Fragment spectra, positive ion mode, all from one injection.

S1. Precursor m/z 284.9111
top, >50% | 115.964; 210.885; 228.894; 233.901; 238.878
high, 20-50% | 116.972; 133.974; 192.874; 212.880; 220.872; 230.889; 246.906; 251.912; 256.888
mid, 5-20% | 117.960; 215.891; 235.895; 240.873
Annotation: Likely inorganic or metal-containing ion. It comes off at 10.7 min.

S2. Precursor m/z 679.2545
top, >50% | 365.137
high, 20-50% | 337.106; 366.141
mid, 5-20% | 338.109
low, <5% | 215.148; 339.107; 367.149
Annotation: Ranked ion formulas (unconfirmed): C33H43O15+, score 0.22. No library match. It comes off at 10.8 min.

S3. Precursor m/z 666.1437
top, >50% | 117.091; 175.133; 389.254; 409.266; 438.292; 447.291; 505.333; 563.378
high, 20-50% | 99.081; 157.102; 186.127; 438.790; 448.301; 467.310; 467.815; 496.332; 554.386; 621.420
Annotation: Low-mass fragments fit 117.091 C6H13O2+, 99.081 C6H11O+. No formula scored well. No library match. It comes off at 11.1 min.

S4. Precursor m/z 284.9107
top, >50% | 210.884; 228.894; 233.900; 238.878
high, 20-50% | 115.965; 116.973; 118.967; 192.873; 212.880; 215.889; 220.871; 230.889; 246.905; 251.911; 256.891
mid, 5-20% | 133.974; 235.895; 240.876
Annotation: Likely inorganic or metal-containing ion. It comes off at 11.2 min.

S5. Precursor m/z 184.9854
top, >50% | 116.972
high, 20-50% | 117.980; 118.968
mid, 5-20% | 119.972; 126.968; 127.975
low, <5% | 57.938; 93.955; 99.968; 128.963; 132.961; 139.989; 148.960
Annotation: Likely inorganic or metal-containing ion. It comes off at 11.2 min.

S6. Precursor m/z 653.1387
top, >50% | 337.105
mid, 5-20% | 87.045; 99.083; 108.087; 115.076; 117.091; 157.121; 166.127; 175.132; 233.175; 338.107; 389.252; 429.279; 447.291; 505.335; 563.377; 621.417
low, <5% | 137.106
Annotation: Low-mass fragments fit 115.076 C6H11O2+, 87.045 C4H7O2+. No formula scored well. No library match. It comes off at 11.2 min.

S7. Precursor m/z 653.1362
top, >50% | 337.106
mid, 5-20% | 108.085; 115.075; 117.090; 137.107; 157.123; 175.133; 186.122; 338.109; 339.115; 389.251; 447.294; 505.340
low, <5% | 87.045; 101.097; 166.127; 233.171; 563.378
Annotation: Low-mass fragments fit 157.123 C9H17O2+, 137.107 C8H13N2+. No formula scored well. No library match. It comes off at 11.3 min.

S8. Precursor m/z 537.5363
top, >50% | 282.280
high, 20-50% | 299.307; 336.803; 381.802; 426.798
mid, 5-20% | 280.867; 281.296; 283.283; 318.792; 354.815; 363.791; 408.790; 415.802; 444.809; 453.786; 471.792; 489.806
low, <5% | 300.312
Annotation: Tentatively N-[2-(hexadecanoylamino)ethyl]hexadecanamide, CCCCCCCCCCCCCCCC(=O)NCCNC(=O)CCCCCCCCCCCCCCC or a related isomer (C34H68N2O2, [M+H]+). Some main peaks are unassigned, so the spectrum may be mixed. It comes off at 11.4 min.

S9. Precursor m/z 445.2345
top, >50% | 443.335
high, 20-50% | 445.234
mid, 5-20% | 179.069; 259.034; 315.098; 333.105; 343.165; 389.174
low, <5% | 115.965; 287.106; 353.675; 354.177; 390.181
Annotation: Best ion formula, uncertain: C20H39NaO7P+. Some main peaks are unassigned, so the spectrum may be mixed. It comes off at 11.4 min.

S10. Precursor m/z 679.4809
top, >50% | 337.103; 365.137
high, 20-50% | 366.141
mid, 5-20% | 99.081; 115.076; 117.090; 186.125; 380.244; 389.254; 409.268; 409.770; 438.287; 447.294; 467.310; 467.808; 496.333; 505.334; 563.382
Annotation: Low-mass fragments fit 115.076 C6H11O2+, 99.081 C6H11O+. No formula scored well. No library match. It comes off at 11.5 min.

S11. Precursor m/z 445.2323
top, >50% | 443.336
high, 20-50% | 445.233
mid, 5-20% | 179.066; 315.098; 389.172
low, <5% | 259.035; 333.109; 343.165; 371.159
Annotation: Best ion formula, uncertain: C20H39NaO7P+. Some main peaks are unassigned, so the spectrum may be mixed. It comes off at 11.5 min.

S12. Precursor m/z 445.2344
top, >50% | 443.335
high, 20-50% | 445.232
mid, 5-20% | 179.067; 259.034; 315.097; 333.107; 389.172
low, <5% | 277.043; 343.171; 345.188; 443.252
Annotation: Best ion formula, uncertain: C20H39NaO7P+. Some main peaks are unassigned, so the spectrum may be mixed. It comes off at 11.5 min.

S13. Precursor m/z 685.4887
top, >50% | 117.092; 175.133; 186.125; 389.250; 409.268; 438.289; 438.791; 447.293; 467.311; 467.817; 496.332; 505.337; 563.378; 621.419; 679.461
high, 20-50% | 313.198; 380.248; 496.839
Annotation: Low-mass fragments fit 117.092 C6H13O2+. No formula scored well. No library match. It comes off at 11.5 min.

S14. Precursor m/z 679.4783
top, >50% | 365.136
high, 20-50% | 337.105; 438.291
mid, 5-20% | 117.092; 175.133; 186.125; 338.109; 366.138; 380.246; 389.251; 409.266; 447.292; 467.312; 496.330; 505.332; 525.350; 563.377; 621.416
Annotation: Low-mass fragments fit 117.092 C6H13O2+. No formula scored well. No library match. It comes off at 11.6 min.

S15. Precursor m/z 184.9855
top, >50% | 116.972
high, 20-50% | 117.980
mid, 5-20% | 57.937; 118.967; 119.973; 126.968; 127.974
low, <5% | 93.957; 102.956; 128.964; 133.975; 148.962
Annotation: Likely inorganic or metal-containing ion. It comes off at 11.7 min.

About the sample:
Species: Homo sapiens
Mass spectrometer: maXis
Study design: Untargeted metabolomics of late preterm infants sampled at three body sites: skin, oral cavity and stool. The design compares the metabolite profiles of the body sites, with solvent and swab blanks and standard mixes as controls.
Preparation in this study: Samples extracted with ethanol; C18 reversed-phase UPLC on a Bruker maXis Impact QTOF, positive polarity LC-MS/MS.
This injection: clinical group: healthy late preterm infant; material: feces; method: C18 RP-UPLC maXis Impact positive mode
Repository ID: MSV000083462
